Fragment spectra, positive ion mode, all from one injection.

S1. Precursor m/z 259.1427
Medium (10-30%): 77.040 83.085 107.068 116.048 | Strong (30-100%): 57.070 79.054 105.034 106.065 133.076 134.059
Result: Tentative formulas, best first: C15H19N2O2+ 0.81. The first would be C15H18N2O2 as [M+H]+. If C15H19N2O2+: assigned ions: 134.059 C8H8NO+, 133.076 C8H9N2+, 116.048 C8H6N+, 106.065 C7H8N+, 105.034 C7H5O+, 83.085 C6H11+, 79.054 C6H7+, 57.070 C4H9+. tR 150 s.

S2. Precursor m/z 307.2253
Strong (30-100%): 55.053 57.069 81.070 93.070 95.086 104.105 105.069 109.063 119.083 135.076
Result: Low-mass fragments fit 95.086 C7H11+, 93.070 C7H9+, 81.070 C6H9+, 57.069 C4H9+, 55.053 C4H7+. tR 154 s.

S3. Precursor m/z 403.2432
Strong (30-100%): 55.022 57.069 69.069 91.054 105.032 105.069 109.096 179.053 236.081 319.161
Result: Low-mass fragments fit 69.069 C5H9+, 57.069 C4H9+. tR 160 s.

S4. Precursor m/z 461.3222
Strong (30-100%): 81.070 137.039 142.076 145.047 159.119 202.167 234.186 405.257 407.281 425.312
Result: Unknown. tR 182 s.

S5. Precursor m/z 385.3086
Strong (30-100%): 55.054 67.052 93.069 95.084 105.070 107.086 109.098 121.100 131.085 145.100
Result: Ion formula probably C26H41O2+. tR 183 s.
Peaks: 55.054 C4H7+ | 93.069 C7H9+ | 95.084 C7H11+ | 105.070 C8H9+ | 107.086 C8H11+ | 121.100 C9H13+ | 131.085 C10H11+ | 145.100 C11H13+

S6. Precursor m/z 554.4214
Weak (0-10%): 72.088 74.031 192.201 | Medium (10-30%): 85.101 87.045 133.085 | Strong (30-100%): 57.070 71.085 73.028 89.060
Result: Low-mass fragments fit 89.060 C4H9O2+, 87.045 C4H7O2+, 85.101 C6H13+, 73.028 C3H5O2+, 71.085 C5H11+, 57.070 C4H9+. Tentative formulas, best first: C28H60NO9+ 0.10. tR 236 s.

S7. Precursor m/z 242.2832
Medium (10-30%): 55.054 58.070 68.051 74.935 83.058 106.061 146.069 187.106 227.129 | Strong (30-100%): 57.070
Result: Composition C16H36N+; not identified further. Much of the strong signal is not assigned to this ion. tR 271 s.

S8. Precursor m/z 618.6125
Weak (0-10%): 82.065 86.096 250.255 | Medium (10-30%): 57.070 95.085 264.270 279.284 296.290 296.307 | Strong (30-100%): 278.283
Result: A weak lead: Cer 41:1;O2, C41H81NO3, [M+H-H2O]+. tR 334 s.
Peaks: 57.070 C4H9+ | 82.065 C5H8N+ | 86.096 C5H12N+ | 95.085 C7H11+ | 264.270 C18H34N+ | 278.283 C19H36N+

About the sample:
Study organism: Marine sponges, algae and tunicates
Study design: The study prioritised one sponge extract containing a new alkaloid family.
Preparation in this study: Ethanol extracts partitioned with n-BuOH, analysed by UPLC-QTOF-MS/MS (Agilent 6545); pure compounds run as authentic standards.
Material: marine sponge n-BuOH extract
Extract: n-BuOH partition of EtOH extract
Method: UPLC-QTOF MS/MS, Agilent 6545
Dataset: Marine Specimens Lab
Repository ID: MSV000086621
